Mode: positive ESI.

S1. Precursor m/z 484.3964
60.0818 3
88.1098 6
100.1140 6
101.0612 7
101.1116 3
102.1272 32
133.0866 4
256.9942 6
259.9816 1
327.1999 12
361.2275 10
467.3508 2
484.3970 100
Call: By mass alone: 102.1272 C6H16N+, 60.0818 C3H10N+. RT 9.8 min.

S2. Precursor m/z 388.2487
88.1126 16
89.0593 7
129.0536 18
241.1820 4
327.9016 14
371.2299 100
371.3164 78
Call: By mass alone: 89.0593 C4H9O2+, 88.1126 C5H14N+. RT 12.3 min.

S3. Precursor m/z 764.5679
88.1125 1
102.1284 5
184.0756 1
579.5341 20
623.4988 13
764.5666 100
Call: By mass alone: 102.1284 C6H16N+, 88.1125 C5H14N+. RT 14.1 min.

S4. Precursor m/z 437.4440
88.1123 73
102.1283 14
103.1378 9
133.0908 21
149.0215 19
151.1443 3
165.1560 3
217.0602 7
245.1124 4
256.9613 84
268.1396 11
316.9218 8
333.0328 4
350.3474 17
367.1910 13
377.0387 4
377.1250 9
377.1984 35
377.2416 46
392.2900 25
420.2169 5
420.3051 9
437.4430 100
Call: By mass alone: 102.1283 C6H16N+, 88.1123 C5H14N+. RT 9.4 min.

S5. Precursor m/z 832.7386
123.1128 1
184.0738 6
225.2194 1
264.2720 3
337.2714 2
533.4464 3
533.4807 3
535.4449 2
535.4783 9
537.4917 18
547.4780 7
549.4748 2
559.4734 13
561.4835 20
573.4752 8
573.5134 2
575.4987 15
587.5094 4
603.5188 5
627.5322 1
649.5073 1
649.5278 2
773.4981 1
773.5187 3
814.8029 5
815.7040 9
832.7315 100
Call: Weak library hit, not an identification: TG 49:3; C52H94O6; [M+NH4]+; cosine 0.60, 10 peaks. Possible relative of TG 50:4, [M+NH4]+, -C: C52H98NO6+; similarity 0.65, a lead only. RT 10.1 min.

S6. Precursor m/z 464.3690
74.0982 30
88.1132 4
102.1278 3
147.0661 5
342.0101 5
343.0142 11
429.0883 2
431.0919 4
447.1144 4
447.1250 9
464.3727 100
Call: By mass alone: 102.1278 C6H16N+, 88.1132 C5H14N+. RT 12.4 min.

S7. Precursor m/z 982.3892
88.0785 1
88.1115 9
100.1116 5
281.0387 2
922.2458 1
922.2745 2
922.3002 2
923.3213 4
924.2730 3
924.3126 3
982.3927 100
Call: Mass differences fit C3H9N to 923.3213. By mass alone: 100.1116 C6H14N+, 88.1115 C5H14N+. RT 10.4 min.

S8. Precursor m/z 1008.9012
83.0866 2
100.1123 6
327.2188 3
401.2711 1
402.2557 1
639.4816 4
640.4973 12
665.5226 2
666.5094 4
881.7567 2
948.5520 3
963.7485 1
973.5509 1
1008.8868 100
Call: By mass alone: 100.1123 C6H14N+, 83.0866 C6H11+. RT 10.6 min.

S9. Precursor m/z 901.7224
313.2704 2
552.4951 5
553.5047 6
576.5151 2
578.5195 6
579.5220 6
596.8587 10
597.8594 10
600.4973 7
600.6079 2
601.5144 69
602.5202 100
603.5300 39
604.5354 66
612.8809 5
613.8746 3
626.5296 3
627.5435 4 C43H72NaO+
628.5357 7
866.7703 3
883.7470 3
884.7733 23
884.8182 3
Call: Best ion formula, uncertain: C57H98NaO6+. RT 10.3 min.

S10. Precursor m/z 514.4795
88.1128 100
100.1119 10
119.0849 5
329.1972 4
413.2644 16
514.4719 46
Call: Tentative formulas, best first: C31H64NO4+, score 0.64. By mass alone: 100.1119 C6H14N+, 88.1128 C5H14N+. RT 12.6 min.

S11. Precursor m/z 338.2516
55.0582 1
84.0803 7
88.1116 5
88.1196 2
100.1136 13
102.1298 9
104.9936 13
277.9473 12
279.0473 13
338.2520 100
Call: By mass alone: 88.1116 C5H14N+, 84.0803 C5H10N+. Often a marker: 84.0803 (lysine or pipecolate immonium); isomers are possible. RT 13.6 min.

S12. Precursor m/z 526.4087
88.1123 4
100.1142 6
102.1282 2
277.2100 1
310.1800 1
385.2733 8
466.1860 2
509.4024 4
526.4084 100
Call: By mass alone: 102.1282 C6H16N+, 88.1123 C5H14N+. RT 9.8 min.

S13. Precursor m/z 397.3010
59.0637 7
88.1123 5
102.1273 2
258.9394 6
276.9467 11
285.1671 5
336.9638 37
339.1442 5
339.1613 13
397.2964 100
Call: By mass alone: 102.1273 C6H16N+, 88.1123 C5H14N+. RT 14.9 min.

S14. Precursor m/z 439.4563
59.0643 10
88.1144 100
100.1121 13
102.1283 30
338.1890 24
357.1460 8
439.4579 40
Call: By mass alone: 102.1283 C6H16N+, 100.1121 C6H14N+. RT 12.1 min.

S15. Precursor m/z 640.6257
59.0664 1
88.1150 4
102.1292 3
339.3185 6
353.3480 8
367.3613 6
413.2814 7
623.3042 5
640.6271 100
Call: Best ion formula, uncertain: C40H82NO4+. This scan alone may not settle the call. RT 9.8 min.

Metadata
Source: Rattus norvegicus
Sample: material: isolated skeletal muscle mitochondria (gastrocnemius); method: positive mode; treatment: 10 minutes exercise; strain: high capacity runner (HCR)
Data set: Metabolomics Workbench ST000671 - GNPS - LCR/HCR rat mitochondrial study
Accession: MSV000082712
